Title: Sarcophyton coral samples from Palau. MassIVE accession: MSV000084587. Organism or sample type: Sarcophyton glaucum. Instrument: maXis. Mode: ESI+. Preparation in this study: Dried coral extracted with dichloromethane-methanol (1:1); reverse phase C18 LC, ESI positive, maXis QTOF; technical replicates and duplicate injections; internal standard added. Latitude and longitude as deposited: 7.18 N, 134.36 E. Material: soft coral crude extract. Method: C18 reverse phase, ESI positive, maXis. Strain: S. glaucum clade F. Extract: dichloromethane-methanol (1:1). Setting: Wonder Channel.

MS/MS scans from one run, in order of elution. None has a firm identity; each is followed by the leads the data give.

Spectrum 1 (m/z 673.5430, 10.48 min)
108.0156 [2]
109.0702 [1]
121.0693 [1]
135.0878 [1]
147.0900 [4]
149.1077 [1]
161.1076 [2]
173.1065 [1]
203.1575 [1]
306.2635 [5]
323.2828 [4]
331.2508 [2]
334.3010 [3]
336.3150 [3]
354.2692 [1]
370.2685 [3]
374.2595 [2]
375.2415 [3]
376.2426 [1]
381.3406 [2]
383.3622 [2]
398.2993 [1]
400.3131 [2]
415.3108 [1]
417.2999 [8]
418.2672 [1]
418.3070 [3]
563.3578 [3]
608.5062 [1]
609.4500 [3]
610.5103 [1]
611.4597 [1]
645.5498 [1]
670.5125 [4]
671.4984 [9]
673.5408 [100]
Tentative composition C42H73O6+. A better scan would help confirm this.

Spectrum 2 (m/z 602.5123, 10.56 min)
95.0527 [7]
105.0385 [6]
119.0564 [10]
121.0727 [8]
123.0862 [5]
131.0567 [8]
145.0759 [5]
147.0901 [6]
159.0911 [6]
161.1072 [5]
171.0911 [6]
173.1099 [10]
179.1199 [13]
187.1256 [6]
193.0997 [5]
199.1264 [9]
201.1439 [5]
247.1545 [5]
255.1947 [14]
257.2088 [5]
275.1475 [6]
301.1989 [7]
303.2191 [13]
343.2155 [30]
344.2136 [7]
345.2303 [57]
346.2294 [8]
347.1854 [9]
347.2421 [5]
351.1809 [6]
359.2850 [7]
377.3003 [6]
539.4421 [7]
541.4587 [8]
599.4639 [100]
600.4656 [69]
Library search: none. No formula scored well. Fragments with one fitting formula: 171.0911 C11H11N2+, 161.1072 C10H13N2+, 145.0759 C9H9N2+.

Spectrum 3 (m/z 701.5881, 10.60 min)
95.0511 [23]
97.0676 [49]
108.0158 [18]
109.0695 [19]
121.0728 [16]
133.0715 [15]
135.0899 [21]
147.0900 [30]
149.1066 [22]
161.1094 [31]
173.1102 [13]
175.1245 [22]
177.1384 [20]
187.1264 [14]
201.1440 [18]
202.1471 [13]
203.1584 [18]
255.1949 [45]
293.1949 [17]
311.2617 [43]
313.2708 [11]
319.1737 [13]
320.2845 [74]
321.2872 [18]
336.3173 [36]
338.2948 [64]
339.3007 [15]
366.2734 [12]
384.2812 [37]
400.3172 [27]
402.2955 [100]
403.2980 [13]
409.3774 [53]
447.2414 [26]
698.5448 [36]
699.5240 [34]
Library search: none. No formula scored well.

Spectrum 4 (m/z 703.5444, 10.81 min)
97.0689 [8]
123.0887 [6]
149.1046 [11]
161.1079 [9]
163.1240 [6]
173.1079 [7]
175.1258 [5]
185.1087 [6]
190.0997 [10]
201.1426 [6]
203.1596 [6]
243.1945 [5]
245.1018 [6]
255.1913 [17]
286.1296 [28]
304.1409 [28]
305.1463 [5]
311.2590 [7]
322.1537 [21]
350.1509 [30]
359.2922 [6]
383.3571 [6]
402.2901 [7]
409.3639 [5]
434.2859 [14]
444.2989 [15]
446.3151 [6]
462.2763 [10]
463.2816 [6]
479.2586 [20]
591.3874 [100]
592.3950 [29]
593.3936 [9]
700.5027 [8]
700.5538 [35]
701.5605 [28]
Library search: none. No formula scored well. Fragments with one fitting formula: 173.1079 C11H13N2+, 161.1079 C10H13N2+.

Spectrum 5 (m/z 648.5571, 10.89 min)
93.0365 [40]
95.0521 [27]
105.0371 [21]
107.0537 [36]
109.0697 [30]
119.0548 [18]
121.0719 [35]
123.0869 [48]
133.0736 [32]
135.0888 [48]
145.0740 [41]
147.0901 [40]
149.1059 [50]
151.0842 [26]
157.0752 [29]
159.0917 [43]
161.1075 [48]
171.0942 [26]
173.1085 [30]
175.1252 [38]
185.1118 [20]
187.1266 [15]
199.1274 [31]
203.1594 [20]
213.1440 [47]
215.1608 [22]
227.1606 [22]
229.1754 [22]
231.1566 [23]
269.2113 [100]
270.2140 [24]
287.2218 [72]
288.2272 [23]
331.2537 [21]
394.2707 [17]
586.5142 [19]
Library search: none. No formula scored well. Fragments with one fitting formula: 161.1075 C10H13N2+.

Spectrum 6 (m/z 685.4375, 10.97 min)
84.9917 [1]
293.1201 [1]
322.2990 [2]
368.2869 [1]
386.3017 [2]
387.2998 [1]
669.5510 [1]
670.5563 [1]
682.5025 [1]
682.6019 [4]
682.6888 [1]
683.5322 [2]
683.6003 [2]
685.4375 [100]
Tentative composition C42H63NaO4P+. This ion alone may not settle the call.

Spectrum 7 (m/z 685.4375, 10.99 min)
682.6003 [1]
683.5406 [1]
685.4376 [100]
Ion formula C42H63NaO4P+; adduct and structure open. This ion alone may not settle the call.

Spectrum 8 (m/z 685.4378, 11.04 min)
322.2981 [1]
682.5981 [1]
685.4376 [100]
Ion formula C42H63NaO4P+; adduct and structure open. This ion alone may not settle the call.

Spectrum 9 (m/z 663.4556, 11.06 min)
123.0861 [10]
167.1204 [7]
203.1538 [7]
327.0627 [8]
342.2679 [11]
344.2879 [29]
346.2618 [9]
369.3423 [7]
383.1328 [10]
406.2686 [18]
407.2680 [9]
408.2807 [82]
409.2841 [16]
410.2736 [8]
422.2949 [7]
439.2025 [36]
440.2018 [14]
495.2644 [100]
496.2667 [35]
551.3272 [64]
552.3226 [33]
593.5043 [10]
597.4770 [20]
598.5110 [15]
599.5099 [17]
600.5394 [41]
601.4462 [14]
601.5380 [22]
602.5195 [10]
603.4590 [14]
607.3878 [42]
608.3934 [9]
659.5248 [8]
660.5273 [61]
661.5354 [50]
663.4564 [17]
Assigned ions: 551.3272 C34H48O4P+, 495.2644 C30H40O4P+. Tentatively Tris(2,4-di-tert-butylphenyl)phosphate, CC(C)(C)c1ccc(OP(=O)(Oc2ccc(C(C)(C)C)cc2C(C)(C)C)Oc2ccc(C(C)(C)C)cc2C(C)(C)C)c(C(C)(C)C)c1 or a related isomer (C42H63O4P, [M+H]+).

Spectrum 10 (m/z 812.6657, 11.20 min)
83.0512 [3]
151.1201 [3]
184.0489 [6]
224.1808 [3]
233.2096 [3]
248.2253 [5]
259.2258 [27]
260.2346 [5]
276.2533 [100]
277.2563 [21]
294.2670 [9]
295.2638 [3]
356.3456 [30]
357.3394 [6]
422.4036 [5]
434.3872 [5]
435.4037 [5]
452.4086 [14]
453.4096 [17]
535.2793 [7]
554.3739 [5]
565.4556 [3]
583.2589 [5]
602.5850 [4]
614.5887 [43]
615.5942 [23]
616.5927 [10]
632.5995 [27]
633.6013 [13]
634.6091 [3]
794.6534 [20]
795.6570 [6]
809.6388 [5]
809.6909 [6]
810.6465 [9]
Fragments: 632.5995 C41H78NO3+, 614.5887 C41H76NO2+, 602.5850 C40H76NO2+, 452.4086 C28H54NO3+, 276.2533 C15H34NO3+, 259.2258 C15H31O3+. Probably HexCer 41:2;O3, C47H89NO9, as [M+H]+. Confidence 0.73.

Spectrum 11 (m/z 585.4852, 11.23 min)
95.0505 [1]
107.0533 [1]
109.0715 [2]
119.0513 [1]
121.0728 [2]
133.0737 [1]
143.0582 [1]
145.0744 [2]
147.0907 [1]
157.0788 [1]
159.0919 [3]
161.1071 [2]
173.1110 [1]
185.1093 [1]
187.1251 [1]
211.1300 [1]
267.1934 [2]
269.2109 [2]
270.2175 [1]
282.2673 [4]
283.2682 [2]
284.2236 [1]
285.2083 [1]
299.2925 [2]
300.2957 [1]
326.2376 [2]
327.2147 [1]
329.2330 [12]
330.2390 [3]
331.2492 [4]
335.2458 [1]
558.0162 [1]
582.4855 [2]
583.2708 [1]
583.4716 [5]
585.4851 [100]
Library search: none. No formula scored well. Fragments with one fitting formula: 161.1071 C10H13N2+.

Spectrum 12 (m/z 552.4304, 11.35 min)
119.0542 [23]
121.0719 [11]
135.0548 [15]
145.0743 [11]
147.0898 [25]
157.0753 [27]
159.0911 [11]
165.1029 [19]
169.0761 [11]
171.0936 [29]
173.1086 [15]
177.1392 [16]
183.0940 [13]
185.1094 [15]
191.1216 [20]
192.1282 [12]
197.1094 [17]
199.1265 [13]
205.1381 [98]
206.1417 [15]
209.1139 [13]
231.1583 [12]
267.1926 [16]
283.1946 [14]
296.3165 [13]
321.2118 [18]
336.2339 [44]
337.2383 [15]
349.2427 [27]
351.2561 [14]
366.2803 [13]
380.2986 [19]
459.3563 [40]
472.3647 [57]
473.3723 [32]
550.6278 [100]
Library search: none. No formula scored well. Fragments with one fitting formula: 135.0548 C7H7N2O+.

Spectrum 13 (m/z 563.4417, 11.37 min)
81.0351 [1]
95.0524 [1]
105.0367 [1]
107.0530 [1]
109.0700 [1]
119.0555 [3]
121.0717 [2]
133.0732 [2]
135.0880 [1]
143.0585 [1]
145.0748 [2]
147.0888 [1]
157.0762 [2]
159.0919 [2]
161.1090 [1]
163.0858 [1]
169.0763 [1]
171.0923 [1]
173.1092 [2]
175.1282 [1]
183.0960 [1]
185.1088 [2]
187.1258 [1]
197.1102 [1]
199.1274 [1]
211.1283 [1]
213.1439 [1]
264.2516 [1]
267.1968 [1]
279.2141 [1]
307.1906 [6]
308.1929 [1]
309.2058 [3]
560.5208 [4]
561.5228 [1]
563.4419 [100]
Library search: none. No formula scored well. Fragments with one fitting formula: 171.0923 C11H11N2+, 157.0762 C10H9N2+.

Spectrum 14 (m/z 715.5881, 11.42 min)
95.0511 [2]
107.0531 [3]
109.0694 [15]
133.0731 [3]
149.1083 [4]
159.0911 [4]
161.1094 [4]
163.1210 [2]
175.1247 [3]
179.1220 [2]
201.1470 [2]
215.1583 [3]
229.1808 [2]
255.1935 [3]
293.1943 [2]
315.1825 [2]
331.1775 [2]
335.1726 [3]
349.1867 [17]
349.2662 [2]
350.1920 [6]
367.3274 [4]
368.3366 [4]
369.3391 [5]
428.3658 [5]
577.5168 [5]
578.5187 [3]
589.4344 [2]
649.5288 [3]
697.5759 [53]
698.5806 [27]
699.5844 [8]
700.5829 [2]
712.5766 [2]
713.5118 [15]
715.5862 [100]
Tentative composition C45H79O6+. A better scan would help confirm this.

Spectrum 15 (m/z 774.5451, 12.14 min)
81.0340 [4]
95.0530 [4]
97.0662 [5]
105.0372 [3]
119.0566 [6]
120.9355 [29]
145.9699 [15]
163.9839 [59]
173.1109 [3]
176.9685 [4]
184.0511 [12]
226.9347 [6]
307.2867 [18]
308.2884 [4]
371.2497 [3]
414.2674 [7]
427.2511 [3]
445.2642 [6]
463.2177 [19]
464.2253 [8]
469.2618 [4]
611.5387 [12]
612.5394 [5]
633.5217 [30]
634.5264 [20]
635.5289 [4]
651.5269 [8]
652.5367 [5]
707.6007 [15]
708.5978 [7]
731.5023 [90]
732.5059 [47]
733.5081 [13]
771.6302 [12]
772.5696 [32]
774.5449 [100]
Tentative composition C43H78NNaO7P+. This ion alone may not settle the call.

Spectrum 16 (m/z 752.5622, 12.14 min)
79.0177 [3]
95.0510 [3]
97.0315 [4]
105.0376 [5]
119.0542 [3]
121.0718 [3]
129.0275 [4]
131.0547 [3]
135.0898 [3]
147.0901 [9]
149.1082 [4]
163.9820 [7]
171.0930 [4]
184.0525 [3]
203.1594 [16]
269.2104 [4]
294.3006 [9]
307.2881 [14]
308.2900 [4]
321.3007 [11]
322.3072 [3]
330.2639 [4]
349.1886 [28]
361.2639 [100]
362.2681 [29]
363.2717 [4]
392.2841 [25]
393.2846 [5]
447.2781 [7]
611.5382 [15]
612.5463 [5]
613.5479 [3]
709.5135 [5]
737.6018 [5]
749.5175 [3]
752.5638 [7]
Ion formula C43H79NO7P+; adduct and structure open. A better scan would help confirm this.
